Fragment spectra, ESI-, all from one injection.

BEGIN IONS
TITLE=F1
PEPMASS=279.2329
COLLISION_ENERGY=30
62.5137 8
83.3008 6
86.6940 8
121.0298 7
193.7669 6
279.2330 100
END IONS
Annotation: The ion is C18H31O2-. This scan alone may not settle the call. Retention time: 1364 s.

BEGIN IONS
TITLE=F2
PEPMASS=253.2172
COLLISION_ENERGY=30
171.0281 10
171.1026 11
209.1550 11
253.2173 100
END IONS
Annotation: Ion C16H29O2-, likely [M-H]- of C16H30O2; structure open. Retention time: 1364 s.

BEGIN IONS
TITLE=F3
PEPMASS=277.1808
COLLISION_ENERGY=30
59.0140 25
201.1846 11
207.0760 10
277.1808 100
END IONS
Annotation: Best ion formula, uncertain: C17H25O3-. Retention time: 1364 s.

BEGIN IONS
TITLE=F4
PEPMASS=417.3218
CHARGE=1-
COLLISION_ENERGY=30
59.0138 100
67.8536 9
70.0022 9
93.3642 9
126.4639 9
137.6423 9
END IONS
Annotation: The ion is C23H45O6-. This scan alone may not settle the call. Retention time: 1364 s.

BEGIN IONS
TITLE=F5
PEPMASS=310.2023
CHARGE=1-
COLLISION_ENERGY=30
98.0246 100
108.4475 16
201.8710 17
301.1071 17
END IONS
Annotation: Best ion formula, uncertain: C17H28NO4-. Retention time: 1364 s.

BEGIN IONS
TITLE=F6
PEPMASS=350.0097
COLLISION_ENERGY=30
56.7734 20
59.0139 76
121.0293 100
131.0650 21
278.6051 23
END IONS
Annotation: The ion is C13H10N3O5P2-. This scan alone may not settle the call. Retention time: 1365 s.

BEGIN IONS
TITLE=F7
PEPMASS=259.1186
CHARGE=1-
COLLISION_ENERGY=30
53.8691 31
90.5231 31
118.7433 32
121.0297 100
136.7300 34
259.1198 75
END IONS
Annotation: The ion is C12H19O6-. This scan alone may not settle the call. Retention time: 1365 s.

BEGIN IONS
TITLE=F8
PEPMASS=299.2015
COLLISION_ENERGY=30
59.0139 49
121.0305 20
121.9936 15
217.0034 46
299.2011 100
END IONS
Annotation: Best ion formula, uncertain: C20H27O2-. This scan alone may not settle the call. The spectrum may be mixed. Retention time: 1365 s.

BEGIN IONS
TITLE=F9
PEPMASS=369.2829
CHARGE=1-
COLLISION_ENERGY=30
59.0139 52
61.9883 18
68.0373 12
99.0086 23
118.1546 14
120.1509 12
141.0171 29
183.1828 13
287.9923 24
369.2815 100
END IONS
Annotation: Unassigned. The spectrum may be mixed. Retention time: 1365 s.

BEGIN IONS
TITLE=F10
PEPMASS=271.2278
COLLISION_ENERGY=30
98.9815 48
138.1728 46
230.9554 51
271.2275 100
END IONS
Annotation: Best ion formula, uncertain: C16H31O3-. This ion alone may not settle the call. Much of the strong signal is not assigned to this ion. The spectrum may be mixed. Retention time: 1365 s.

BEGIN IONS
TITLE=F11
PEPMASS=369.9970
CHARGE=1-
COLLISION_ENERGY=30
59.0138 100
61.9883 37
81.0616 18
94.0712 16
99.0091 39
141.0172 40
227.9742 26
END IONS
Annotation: No confident match or formula. The spectrum may be mixed. Retention time: 1366 s.

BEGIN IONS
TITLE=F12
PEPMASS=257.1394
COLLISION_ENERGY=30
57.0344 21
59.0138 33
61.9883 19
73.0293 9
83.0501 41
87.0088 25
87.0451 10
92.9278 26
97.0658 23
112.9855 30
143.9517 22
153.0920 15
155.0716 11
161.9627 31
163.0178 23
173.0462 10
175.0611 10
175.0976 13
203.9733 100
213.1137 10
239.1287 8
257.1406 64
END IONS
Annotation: Peaks explained: 87.0088 C3H3O3-, 83.0501 C5H7O-, 59.0138 C2H3O2-. Best ion formula, uncertain: C13H21O5-. The spectrum may be mixed. Retention time: 1368 s.

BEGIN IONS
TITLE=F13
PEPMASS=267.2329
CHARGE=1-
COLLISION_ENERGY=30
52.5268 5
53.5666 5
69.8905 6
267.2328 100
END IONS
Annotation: Best ion formula, uncertain: C17H31O2-. This scan alone may not settle the call. Retention time: 1369 s.

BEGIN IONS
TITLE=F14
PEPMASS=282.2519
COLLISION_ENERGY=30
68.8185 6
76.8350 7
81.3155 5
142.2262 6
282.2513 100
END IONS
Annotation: Best ion formula, uncertain: C18H33O2-. What was isolated is the M+1 isotope of that ion. Retention time: 1369 s.

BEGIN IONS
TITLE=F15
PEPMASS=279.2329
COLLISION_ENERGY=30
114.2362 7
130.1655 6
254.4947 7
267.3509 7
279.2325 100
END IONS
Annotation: Best ion formula, uncertain: C18H31O2-. This scan alone may not settle the call. Retention time: 1370 s.

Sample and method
Sample origin: Caenorhabditis elegans
MS platform: Thermo Orbitrap ID-X Tribrid
Preparation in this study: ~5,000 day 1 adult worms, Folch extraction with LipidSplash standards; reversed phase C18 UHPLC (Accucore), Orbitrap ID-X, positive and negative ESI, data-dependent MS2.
This injection: material: whole worms (day 1 adults); method: negative mode lipidomics, C18; medium: NGM plates with OP50, 51 mM NaCl; genotype: wild type; time: day 1 adult
Title: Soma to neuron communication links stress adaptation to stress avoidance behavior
